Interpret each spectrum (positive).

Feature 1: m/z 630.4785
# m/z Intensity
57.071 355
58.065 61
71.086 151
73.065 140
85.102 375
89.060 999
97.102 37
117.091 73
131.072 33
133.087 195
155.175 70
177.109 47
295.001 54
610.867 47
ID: Tentatively CCCCCCCCCCCOCCOCCOCCOCCOCCOCCOCCOCCOCCOCCO or a related isomer (C31H64O11, [M+NH4]+). Class: Organooxygen compounds. (p = 0.59). It comes off at 2.4 min.
Ranked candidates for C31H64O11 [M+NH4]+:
- CCCCCCCCCCCOCCOCCOCCOCCOCCOCCOCCOCCOCCOCCO, p=0.59
- something else, p=0.41
Assigned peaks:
- m/z 57.071 C4H9+
- m/z 71.086 C5H11+
- m/z 73.065 C4H9O+
- m/z 85.102 C6H13+
- m/z 89.060 C4H9O2+
- m/z 117.091 C6H13O2+

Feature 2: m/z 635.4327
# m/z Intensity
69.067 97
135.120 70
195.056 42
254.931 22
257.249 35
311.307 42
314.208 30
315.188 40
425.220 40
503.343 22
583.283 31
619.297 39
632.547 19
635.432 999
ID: Composition C31H64NaO11+; not identified further. Another ion of the same compound would help confirm this. It comes off at 2.4 min.

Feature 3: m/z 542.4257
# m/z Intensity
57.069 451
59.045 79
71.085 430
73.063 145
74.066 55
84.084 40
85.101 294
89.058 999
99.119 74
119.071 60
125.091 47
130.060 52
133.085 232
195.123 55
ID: Tentatively CCCCCCCCCCCOCCOCCOCCOCCOCCOCCOCCOCCO or a related isomer (C27H56O9, [M+NH4]+). Class: Organooxygen compounds. (p = 0.58). It comes off at 2.5 min.
Ranked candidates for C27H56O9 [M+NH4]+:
- CCCCCCCCCCCOCCOCCOCCOCCOCCOCCOCCOCCO, p=0.58
- something else, p=0.42
Assigned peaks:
- m/z 57.069 C4H9+
- m/z 71.085 C5H11+
- m/z 73.063 C4H9O+
- m/z 85.101 C6H13+
- m/z 89.058 C4H9O2+
- m/z 119.071 C5H11O3+
- m/z 133.085 C6H13O3+
- m/z 195.123 C8H19O5+

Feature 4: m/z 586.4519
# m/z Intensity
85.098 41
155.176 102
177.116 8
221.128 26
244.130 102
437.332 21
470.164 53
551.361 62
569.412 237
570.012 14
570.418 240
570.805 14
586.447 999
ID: Tentative composition C29H64NO10+. This scan alone may not settle the call. It comes off at 2.5 min.

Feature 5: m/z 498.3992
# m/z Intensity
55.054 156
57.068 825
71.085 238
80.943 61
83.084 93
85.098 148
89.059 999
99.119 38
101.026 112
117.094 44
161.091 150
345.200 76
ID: Ion C25H56NO8+, likely [M+NH4]+ of C25H52O8; structure open. This scan alone may not settle the call. (p = 0.70). It comes off at 2.5 min.
Ranked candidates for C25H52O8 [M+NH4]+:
- CCCCCCCCCCCOCCOCCOCCOCCOCCOCCOCCO, p=0.24
- CCCCCCCOCCOCCOCCOCCOCCOCCOCCOCCCC, p=0.04
- something else, p=0.72
Assigned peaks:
- m/z 55.054 C4H7+
- m/z 71.085 C5H11+
- m/z 83.084 C6H11+
- m/z 89.059 C4H9O2+

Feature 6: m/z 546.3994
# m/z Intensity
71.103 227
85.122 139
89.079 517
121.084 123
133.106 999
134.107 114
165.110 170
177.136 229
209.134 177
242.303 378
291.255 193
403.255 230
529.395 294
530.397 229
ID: Composition C29H56NO8+; not identified further. This scan alone may not settle the call. It comes off at 2.5 min.

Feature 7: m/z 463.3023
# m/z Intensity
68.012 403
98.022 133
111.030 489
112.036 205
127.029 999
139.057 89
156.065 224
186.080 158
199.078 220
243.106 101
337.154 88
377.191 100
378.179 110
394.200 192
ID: Tentative composition C25H44NaO6+. This scan alone may not settle the call. It comes off at 2.6 min.

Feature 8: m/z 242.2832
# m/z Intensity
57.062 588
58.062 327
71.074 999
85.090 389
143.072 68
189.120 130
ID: Composition C16H36N+; not identified further. This scan alone may not settle the call. It comes off at 2.6 min.

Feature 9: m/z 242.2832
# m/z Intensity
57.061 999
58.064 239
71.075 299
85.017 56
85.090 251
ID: Composition C16H36N+; not identified further. This scan alone may not settle the call. Some main peaks are unassigned, so the spectrum may be mixed. It comes off at 2.6 min.

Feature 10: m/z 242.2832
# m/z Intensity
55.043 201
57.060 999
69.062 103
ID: Tentative composition C16H36N+. Some main peaks are unassigned, so the spectrum may be mixed. It comes off at 2.6 min.

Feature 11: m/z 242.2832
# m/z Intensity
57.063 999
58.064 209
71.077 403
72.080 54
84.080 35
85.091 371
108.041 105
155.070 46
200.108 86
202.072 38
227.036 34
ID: Composition C16H36N+; not identified further. This scan alone may not settle the call. Some main peaks are unassigned, so the spectrum may be mixed. It comes off at 2.6 min.

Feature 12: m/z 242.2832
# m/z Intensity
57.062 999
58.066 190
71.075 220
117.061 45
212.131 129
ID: Composition C16H36N+; not identified further. This scan alone may not settle the call. Some main peaks are unassigned, so the spectrum may be mixed. It comes off at 2.6 min.

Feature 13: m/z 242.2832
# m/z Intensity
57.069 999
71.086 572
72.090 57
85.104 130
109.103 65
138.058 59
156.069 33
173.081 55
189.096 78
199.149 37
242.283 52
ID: Composition C16H36N+; not identified further. This scan alone may not settle the call. (p = 0.98). It comes off at 2.7 min.
Assigned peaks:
- m/z 57.069 C4H9+
- m/z 71.086 C5H11+
- m/z 242.283 precursor

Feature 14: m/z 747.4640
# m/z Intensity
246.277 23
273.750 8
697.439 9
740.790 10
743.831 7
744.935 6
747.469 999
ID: Tentative composition C40H68NaO11+. This scan alone may not settle the call. It comes off at 2.7 min.

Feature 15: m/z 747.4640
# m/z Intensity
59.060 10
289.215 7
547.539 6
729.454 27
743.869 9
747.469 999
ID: Tentatively Nigericin, COC1CC(CC2CCC(C)C(C(C)C(=O)O)O2)OC2(OC(C)(C3CCC(C)(C4OC(C5OC(O)(CO)C(C)CC5C)CC4C)O3)CC2C)C1C (C40H68O11, [M+Na]+). This scan alone may not settle the call. (p = 0.68). It comes off at 2.7 min.
Ranked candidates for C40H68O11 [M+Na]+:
- Nigericin, COC1CC(CC2CCC(C)C(C(C)C(=O)O)O2)OC2(OC(C)(C3CCC(C)(C4OC(C5OC(O)(CO)C(C)CC5C)CC4C)O3)CC2C)C1C, p=0.68
- something else, p=0.32
Assigned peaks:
- m/z 729.454 C40H66NaO10+ (loss of H2O)
- m/z 747.469 precursor

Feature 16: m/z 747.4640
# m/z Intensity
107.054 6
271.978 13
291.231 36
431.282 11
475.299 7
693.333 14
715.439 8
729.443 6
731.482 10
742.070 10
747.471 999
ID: Tentatively Nigericin, COC1CC(CC2CCC(C)C(C(C)C(=O)O)O2)OC2(OC(C)(C3CCC(C)(C4OC(C5OC(O)(CO)C(C)CC5C)CC4C)O3)CC2C)C1C (C40H68O11, [M+Na]+). (p = 0.61). It comes off at 2.7 min.
Ranked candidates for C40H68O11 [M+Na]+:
- Nigericin, COC1CC(CC2CCC(C)C(C(C)C(=O)O)O2)OC2(OC(C)(C3CCC(C)(C4OC(C5OC(O)(CO)C(C)CC5C)CC4C)O3)CC2C)C1C, p=0.61
- something else, p=0.39
Assigned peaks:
- m/z 431.282 C26H39O5+
- m/z 715.439 C39H64NaO10+ (loss of CH4O)
- m/z 747.471 precursor

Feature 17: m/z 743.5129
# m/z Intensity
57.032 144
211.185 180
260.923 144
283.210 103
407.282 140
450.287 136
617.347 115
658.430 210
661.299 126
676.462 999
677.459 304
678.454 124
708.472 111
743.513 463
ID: Tentative composition C40H72NO11+. What was isolated is the M+1 isotope of that ion. (p = 0.76). It comes off at 2.8 min.

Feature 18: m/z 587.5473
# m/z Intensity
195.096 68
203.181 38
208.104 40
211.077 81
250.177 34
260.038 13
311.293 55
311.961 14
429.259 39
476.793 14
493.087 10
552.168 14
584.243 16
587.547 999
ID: Composition C36H72N2NaO2+; not identified further. Another ion of the same compound would help confirm this. It comes off at 2.8 min.

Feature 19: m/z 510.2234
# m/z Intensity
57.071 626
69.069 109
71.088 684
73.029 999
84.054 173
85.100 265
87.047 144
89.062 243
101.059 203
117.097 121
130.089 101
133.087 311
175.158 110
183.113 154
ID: Small ions: 85.100 C6H13+, 84.054 C3H6N3+, 73.029 C3H5O2+, 69.069 C5H9+, 57.071 C4H9+. No confident formula. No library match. It comes off at 2.8 min.

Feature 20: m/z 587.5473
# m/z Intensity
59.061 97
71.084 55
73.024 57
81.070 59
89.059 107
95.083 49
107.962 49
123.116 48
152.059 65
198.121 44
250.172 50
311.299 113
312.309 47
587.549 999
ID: Composition C36H72N2NaO2+; not identified further. Another ion of the same compound would help confirm this. It comes off at 2.8 min.

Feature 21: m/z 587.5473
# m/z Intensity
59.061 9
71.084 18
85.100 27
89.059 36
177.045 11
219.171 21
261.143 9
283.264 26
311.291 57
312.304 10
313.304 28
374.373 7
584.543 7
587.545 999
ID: Tentatively N-[2-(hexadecanoylamino)ethyl]octadecanamide, CCCCCCCCCCCCCCCCCC(=O)NCCNC(=O)CCCCCCCCCCCCCCC or a related isomer (C36H72N2O2, [M+Na]+). Another ion of the same compound would help confirm this. (p = 0.62). It comes off at 2.8 min.
Assigned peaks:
- m/z 59.061 C2H7N2+
- m/z 71.084 C5H11+
- m/z 85.100 C6H13+
- m/z 219.171 C13H24NaO+
- m/z 283.264 C18H35O2+
- m/z 311.291 C20H39O2+
- m/z 374.373 C24H49NNa+
- m/z 587.545 precursor

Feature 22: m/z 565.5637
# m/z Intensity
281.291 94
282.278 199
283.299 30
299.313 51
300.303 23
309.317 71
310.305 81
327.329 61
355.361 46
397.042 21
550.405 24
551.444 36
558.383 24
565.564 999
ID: Composition C36H73N2O2+; not identified further. This scan alone may not settle the call. It comes off at 2.8 min.

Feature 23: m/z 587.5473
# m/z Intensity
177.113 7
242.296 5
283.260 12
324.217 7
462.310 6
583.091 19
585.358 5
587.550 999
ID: Tentative composition C36H72N2NaO2+. Another ion of the same compound would help confirm this. It comes off at 2.8 min.

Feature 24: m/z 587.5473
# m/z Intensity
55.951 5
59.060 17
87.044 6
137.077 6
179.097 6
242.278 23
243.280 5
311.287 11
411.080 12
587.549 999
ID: Tentative composition C36H72N2NaO2+. Another ion of the same compound would help confirm this. It comes off at 2.8 min.

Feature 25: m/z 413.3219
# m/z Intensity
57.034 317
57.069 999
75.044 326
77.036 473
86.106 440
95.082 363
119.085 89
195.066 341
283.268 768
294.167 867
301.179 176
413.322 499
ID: Composition C24H45O5+; not identified further. This scan alone may not settle the call. Some main peaks are unassigned, so the spectrum may be mixed. It comes off at 2.9 min.

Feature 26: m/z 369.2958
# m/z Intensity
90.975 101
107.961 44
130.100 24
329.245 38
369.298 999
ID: Likely siloxane background ion. This scan alone may not settle the call. (p = 0.91). It comes off at 2.9 min.

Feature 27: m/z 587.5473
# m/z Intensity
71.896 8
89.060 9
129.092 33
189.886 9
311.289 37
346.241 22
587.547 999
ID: Composition C36H72N2NaO2+; not identified further. Another ion of the same compound would help confirm this. It comes off at 2.9 min.

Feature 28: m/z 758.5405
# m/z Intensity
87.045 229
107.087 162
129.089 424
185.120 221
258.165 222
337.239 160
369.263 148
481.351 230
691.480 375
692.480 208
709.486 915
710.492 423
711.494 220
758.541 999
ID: Small ions: 107.087 C8H11+, 87.045 C4H7O2+. No confident formula. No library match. It comes off at 2.9 min.

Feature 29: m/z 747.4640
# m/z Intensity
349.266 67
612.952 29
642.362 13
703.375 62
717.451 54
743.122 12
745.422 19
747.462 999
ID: Tentative composition C40H68NaO11+. This scan alone may not settle the call. It comes off at 2.9 min.

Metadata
Organism or sample type: Antarctic bacteria
Instrument: Agilent QTOF
Dataset: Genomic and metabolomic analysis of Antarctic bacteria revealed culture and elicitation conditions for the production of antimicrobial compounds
Keywords: Metabolome, Antarctic, Bacteria
